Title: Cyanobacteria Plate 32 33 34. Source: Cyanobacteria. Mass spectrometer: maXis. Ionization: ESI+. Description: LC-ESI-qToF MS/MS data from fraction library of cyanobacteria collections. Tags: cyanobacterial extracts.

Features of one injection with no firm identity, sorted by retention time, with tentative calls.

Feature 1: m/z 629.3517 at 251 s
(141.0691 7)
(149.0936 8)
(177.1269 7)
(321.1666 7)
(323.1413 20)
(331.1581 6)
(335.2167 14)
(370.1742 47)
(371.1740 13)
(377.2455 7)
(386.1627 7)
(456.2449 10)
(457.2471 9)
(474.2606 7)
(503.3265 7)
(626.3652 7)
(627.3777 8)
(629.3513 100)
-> Best ion formula, uncertain: C33H49N4O8+. This scan alone may not settle the call.
Peak assignments: 141.0691 = C11H9+; 149.0936 = C8H11N3+•; 177.1269 = C12H17O+; 321.1666 = C13H25N2O7+; 331.1581 = C22H21NO2+•; 335.2167 = C15H31N2O6+; 370.1742 = C20H24N3O4+; 371.1740 = C21H25NO5+•; 456.2449 = C22H36N2O8+•; 457.2471 = C24H33N4O5+; 503.3265 = C32H43N2O3+; 629.3513 = C33H49N4O8+ (precursor)

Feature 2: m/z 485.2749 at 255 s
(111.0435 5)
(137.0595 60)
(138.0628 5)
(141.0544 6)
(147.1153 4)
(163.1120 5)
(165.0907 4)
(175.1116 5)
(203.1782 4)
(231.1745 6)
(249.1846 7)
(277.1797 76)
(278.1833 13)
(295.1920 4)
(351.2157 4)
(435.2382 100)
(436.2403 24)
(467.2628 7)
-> Best ion formula, uncertain: C25H41O9+. This ion alone may not settle the call.
Peak assignments: 111.0435 = C6H7O2+; 137.0595 = C8H9O2+; 141.0544 = C7H9O3+; 163.1120 = C11H15O+; 165.0907 = C10H13O2+; 175.1116 = C12H15O+; 231.1745 = C16H23O+; 249.1846 = C16H25O2+; 277.1797 = C17H25O3+; 351.2157 = C20H31O5+; 435.2382 = C24H35O7+ (loss of CH6O2); 467.2628 = C25H39O8+ (loss of H2O)

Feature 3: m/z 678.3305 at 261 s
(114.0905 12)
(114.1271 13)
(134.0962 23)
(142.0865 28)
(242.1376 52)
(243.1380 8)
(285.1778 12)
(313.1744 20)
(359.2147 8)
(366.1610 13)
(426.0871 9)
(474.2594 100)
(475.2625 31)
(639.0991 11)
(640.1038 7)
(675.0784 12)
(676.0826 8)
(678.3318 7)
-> C36H48N5O6S+; most likely C36H47N5O6S as [M+H]+. No structure assigned.
Peak assignments: 114.0905 = C6H12NO+; 114.1271 = C7H16N+; 134.0962 = C9H12N+; 142.0865 = C7H12NO2+; 242.1376 = C12H20NO4+; 285.1778 = C9H25N4O6+; 359.2147 = C21H31N2OS+; 426.0871 = C19H16N5O5S+; 678.3318 = C36H48N5O6S+ (precursor)

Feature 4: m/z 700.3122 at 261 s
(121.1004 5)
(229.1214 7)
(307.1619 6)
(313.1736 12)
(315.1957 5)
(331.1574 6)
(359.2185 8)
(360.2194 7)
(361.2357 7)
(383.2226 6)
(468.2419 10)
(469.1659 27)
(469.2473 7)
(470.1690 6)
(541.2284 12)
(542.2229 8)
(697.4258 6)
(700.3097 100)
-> Best ion formula, uncertain: C36H47N5NaO6S+. This scan alone may not settle the call.
Peak assignments: 121.1004 = C9H13+; 229.1214 = C15H17O2+; 700.3097 = C36H47N5NaO6S+ (precursor)

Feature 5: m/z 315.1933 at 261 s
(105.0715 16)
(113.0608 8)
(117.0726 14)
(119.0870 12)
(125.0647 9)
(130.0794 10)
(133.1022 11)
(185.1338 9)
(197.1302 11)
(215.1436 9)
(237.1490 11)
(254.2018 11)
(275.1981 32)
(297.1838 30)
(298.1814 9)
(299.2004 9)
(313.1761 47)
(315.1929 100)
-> C18H28NaO3+; most likely C18H28O3 as [M+Na]+. No structure assigned.

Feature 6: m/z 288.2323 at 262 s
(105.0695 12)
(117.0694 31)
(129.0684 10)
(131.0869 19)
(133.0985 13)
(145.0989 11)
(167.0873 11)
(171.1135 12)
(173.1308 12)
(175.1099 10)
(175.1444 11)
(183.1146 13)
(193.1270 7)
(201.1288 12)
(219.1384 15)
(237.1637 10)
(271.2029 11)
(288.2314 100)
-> The ion is C19H30NO+. This scan alone may not settle the call.

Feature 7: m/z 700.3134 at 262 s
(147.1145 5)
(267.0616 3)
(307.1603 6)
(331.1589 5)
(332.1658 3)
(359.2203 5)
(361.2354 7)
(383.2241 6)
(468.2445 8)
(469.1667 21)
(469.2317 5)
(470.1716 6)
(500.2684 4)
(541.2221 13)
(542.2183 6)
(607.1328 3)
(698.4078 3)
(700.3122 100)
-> Best ion formula, uncertain: C36H47N5NaO6S+. This scan alone may not settle the call.

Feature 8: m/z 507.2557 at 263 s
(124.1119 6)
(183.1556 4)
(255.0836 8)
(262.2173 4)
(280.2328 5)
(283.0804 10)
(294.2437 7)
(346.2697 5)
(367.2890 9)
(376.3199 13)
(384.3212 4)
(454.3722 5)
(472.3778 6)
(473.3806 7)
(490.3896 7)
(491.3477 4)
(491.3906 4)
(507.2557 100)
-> Best ion formula, uncertain: C25H40NaO9+. This ion alone may not settle the call.

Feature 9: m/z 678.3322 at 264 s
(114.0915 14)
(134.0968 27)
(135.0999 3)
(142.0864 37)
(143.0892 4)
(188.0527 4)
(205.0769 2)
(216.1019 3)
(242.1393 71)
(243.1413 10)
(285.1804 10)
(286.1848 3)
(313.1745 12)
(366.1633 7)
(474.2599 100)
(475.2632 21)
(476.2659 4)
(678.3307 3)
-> C36H48N5O6S+; most likely C36H47N5O6S as [M+H]+. No structure assigned.
Peak assignments: 114.0915 = C6H12NO+; 134.0968 = C9H12N+; 142.0864 = C7H12NO2+; 285.1804 = C14H25N2O4+; 678.3307 = C36H48N5O6S+ (precursor)

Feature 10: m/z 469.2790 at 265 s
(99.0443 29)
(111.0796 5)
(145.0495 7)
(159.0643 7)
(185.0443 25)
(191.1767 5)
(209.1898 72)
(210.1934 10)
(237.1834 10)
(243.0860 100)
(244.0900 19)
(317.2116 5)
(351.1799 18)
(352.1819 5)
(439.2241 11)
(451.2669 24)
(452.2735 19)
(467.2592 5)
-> Losses from the precursor: H2O to 451.2669. Low-mass fragments fit 99.0443 C5H7O2+. Candidate ion formulas, none certain: C23H42NaO8+ (86% of fragment height); C24H38N4NaO4+ (84% of fragment height). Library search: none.

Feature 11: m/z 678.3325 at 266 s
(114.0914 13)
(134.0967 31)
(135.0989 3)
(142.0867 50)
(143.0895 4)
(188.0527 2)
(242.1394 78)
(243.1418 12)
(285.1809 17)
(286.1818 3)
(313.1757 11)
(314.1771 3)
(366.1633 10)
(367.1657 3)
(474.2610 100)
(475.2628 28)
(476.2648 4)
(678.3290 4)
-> C36H48N5O6S+; most likely C36H47N5O6S as [M+H]+. No structure assigned.
Peak assignments: 114.0914 = C6H12NO+; 134.0967 = C9H12N+; 142.0867 = C7H12NO2+; 285.1809 = C14H25N2O4+; 313.1757 = C15H25N2O5+; 678.3290 = C36H48N5O6S+ (precursor)

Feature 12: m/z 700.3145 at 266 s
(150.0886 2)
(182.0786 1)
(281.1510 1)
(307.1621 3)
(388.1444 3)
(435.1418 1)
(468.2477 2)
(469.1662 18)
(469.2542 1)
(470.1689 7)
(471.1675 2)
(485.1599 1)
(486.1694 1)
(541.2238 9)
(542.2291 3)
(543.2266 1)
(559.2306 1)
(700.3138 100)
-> C36H47N5NaO6S+; most likely C36H47N5O6S as [M+Na]+. No structure assigned.
Peak assignments: 150.0886 = C7H13NNaO+; 182.0786 = C7H13NNaO3+; 435.1418 = C24H20N4NaO3+; 700.3138 = C36H47N5NaO6S+ (precursor)

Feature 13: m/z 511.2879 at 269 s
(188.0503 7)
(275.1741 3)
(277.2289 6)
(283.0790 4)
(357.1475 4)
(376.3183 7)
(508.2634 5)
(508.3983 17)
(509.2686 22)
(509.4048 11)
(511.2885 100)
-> Best ion formula, uncertain: C25H44NaO9+. This ion alone may not settle the call.

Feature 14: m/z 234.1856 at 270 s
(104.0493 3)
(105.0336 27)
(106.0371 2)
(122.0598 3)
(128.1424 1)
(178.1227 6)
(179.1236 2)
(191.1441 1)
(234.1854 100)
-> [M+H]+ of C15H23NO; best candidate, uncertain: N,N-dibutylbenzamide, CCCCN(CCCC)C(=O)c1ccccc1.
Peak assignments: 104.0493 = C7H6N+; 105.0336 = C7H5O+; 122.0598 = C7H8NO+; 178.1227 = C11H16NO+ (loss of C4H8); 234.1854 = C15H24NO+ (precursor)
Structure candidates for C15H23NO [M+H]+, most likely first: N,N-dibutylbenzamide, CCCCN(CCCC)C(=O)c1ccccc1: 0.51; other: 0.49

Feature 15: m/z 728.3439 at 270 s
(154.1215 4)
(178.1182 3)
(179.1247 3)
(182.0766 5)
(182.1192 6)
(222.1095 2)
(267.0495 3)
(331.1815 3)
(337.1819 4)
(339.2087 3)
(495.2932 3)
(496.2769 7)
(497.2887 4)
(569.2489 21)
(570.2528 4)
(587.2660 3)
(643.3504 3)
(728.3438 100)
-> Best ion formula, uncertain: C41H47N5NaO6+. This scan alone may not settle the call.
Peak assignments: 178.1182 = C6H16N3O3+; 182.0766 = C4H12N3O5+; 728.3438 = C41H47N5NaO6+ (precursor)

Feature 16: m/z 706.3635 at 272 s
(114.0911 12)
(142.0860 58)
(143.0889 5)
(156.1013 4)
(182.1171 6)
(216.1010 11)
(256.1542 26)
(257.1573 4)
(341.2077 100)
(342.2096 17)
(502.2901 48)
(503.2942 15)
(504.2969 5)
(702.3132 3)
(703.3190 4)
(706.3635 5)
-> Best ion formula, uncertain: C41H48N5O6+. This ion alone may not settle the call.
Peak assignments: 114.0911 = C6H12NO+; 142.0860 = C7H12NO2+; 182.1171 = C10H16NO2+; 216.1010 = C13H14NO2+; 341.2077 = C17H29N2O5+; 502.2901 = C27H40N3O6+; 706.3635 = C41H48N5O6+ (precursor)

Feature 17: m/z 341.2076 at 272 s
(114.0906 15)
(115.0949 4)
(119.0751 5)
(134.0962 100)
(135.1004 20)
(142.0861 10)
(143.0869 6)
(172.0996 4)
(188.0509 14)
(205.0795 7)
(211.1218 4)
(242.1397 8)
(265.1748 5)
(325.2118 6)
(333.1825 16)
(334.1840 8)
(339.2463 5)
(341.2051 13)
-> Low-mass fragments fit 134.0962 C9H12N+. Candidate ion formulas, none certain: C17H29N2O5+ (47% of fragment height). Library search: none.

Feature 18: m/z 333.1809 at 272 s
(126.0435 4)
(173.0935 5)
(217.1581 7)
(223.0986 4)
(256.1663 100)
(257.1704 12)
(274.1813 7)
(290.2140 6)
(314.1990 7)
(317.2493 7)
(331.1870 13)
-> Candidate ion formulas, none certain: C18H25N2O4+ (47% of fragment height). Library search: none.

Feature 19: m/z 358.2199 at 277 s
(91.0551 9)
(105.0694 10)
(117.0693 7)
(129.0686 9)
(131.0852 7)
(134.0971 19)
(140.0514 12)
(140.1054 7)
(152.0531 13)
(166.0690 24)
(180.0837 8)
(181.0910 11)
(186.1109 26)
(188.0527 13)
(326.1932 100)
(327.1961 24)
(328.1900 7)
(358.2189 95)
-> Losses from the precursor: CH4O to 326.1932. Low-mass fragments fit 134.0971 C9H12N+, 131.0852 C10H11+, 117.0693 C9H9+, 105.0694 C8H9+, 91.0551 C7H7+. Candidate ion formulas, none certain: C22H32NOS+ (70% of fragment height). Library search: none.

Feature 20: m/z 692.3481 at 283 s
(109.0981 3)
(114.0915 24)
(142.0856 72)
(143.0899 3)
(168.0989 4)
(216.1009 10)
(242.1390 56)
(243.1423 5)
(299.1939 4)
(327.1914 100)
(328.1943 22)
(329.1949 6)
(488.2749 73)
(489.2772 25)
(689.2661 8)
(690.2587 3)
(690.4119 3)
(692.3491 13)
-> C37H50N5O6S+; most likely C37H49N5O6S as [M+H]+. No structure assigned. This ion alone may not settle the call.
Peak assignments: 114.0915 = C6H12NO+; 142.0856 = C7H12NO2+; 216.1009 = C13H14NO2+; 327.1914 = C16H27N2O5+; 692.3491 = C37H50N5O6S+ (precursor)

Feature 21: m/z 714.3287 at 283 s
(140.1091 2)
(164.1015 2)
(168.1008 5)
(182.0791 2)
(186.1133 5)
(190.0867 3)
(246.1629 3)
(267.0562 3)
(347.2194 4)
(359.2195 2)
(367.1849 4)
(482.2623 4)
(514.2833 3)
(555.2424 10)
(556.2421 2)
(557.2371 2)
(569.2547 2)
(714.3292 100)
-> C37H49N5NaO6S+; most likely C37H49N5O6S as [M+Na]+. No structure assigned. This scan alone may not settle the call.
Peak assignments: 182.0791 = C7H13NNaO3+; 186.1133 = C9H16NO3+; 190.0867 = C11H12NO2+; 246.1629 = C11H24N3OS+; 714.3292 = C37H49N5NaO6S+ (precursor)

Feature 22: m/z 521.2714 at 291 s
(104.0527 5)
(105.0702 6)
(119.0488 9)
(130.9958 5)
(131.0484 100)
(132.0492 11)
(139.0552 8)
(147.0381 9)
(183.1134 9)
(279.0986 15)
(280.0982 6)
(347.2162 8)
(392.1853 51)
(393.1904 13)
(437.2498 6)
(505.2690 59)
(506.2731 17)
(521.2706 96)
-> Low-mass fragments fit 139.0552 C11H7+, 105.0702 C8H9+. Formula: undetermined. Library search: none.

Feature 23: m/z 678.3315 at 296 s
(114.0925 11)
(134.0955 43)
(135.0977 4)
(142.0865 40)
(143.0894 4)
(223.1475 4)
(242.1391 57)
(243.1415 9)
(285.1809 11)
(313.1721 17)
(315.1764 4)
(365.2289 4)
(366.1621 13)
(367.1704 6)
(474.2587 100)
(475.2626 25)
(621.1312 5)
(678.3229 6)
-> C36H48N5O6S+; most likely C36H47N5O6S as [M+H]+. No structure assigned.
Peak assignments: 134.0955 = C9H12N+; 142.0865 = C7H12NO2+; 285.1809 = C14H25N2O4+; 313.1721 = C19H25N2S+; 365.2289 = C25H33S+

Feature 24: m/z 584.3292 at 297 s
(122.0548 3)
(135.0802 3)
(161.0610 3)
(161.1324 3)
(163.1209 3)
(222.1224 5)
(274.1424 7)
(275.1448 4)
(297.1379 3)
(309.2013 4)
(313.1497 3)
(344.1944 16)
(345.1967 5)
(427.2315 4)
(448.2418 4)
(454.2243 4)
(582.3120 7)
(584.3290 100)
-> Best ion formula, uncertain: C30H47N3NaO7+.
Peak assignments: 135.0802 = C9H11O+; 161.1324 = C12H17+; 163.1209 = C8H16N2Na+; 584.3290 = C30H47N3NaO7+ (precursor)

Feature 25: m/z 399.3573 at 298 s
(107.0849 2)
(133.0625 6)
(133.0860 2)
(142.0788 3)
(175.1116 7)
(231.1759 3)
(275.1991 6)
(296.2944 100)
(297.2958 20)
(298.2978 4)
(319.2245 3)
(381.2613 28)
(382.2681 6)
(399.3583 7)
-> [M+H]+ of C23H46N2O3; probably pendecamaine, CCCCCCCCCCCCCCCC(=O)NCCC[N+](C)(C)CC(=O)[O-] or a near isomer.
Peak assignments: 175.1116 = C12H15O+; 296.2944 = C19H38NO+; 399.3583 = C23H47N2O3+ (precursor)
Structure candidates for C23H46N2O3 [M+H]+, most likely first: pendecamaine, CCCCCCCCCCCCCCCC(=O)NCCC[N+](C)(C)CC(=O)[O-]: 0.77; other: 0.23
